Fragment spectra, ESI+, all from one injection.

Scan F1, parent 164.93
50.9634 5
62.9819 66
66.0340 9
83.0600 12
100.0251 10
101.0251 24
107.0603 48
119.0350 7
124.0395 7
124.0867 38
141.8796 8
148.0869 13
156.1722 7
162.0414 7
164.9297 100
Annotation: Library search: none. No formula scored well. Eluted at 12.7 min.

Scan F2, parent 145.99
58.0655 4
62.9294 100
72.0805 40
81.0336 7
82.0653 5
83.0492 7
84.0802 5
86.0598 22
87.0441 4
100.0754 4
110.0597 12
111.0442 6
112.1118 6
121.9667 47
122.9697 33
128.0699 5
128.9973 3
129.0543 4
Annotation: Reads as inorganic or metal-containing ion. This scan alone may not settle the call. Estimated probability 0.78. Eluted at 12.7 min.

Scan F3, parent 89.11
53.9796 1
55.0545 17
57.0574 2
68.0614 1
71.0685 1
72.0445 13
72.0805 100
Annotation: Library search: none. No formula scored well. Eluted at 12.8 min.

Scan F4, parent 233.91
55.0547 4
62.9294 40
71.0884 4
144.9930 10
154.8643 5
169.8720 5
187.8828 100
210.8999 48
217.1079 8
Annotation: Reads as inorganic or metal-containing ion. Estimated probability 0.80. Eluted at 12.8 min.

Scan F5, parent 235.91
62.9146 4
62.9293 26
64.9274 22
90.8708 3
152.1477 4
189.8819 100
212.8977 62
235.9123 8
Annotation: Reads as inorganic or metal-containing ion. Estimated probability 0.80. Eluted at 12.8 min.

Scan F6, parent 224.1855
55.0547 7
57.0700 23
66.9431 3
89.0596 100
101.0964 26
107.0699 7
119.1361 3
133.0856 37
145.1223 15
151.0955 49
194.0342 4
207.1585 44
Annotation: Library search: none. No formula scored well. Fragments with one fitting formula: 107.0699 C4H11O3+. Eluted at 12.8 min.

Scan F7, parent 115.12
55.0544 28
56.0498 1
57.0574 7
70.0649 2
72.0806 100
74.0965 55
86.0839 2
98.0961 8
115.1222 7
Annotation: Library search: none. No formula scored well. Eluted at 12.8 min.

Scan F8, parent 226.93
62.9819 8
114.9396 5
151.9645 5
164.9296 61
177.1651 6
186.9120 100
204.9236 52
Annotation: Reads as inorganic or metal-containing ion. Estimated probability 0.80. Eluted at 12.9 min.

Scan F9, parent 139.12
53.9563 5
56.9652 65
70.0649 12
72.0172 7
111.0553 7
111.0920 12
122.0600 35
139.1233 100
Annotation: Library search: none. No formula scored well. Eluted at 12.9 min.

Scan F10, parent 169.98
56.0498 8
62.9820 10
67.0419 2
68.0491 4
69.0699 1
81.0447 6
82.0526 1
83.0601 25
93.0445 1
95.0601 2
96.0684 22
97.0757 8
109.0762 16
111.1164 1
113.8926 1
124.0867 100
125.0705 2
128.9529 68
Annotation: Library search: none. No formula scored well. Eluted at 12.9 min.

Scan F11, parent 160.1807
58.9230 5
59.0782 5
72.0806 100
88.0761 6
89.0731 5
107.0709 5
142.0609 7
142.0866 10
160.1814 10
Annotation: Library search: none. No formula scored well. Fragments with one fitting formula: 72.0806 C4H10N+. Eluted at 12.9 min.

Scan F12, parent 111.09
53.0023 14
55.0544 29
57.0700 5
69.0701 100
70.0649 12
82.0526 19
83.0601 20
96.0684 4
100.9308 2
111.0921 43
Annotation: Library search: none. No formula scored well. Fragments with one fitting formula: 83.0601 C4H7N2+, 70.0649 C4H8N+, 69.0701 C5H9+, 55.0544 C4H7+. Eluted at 12.9 min.

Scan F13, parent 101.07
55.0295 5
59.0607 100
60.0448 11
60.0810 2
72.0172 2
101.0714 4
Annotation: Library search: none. No formula scored well. Fragments with one fitting formula: 60.0448 C2H6NO+, 59.0607 C2H7N2+. Eluted at 12.9 min.

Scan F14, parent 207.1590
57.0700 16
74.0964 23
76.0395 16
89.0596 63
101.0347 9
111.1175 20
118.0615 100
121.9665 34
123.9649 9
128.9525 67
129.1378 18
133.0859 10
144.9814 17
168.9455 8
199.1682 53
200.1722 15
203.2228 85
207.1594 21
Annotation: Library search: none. No formula scored well. Fragments with one fitting formula: 133.0859 C6H13O3+, 89.0596 C4H9O2+, 74.0964 C4H12N+, 57.0700 C4H9+. Commonly read as 89.0596 (polyethylene glycol unit), though other structures fit. Eluted at 12.9 min.

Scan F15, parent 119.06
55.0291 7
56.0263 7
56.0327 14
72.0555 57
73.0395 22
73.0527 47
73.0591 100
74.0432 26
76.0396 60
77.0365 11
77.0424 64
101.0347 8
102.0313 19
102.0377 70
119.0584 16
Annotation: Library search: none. No formula scored well. Fragments with one fitting formula: 55.0291 C2H3N2+. Eluted at 12.9 min.

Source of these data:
Species: Homo sapiens
Acquired on: Q Exactive
Sample metadata: smoking: ExSmoker; method: pHILIC, Q Exactive, positive mode MS/MS; extract: chloroform/methanol/water (1:3:1); material: urine; clinical group: resistant hypertension patients
Data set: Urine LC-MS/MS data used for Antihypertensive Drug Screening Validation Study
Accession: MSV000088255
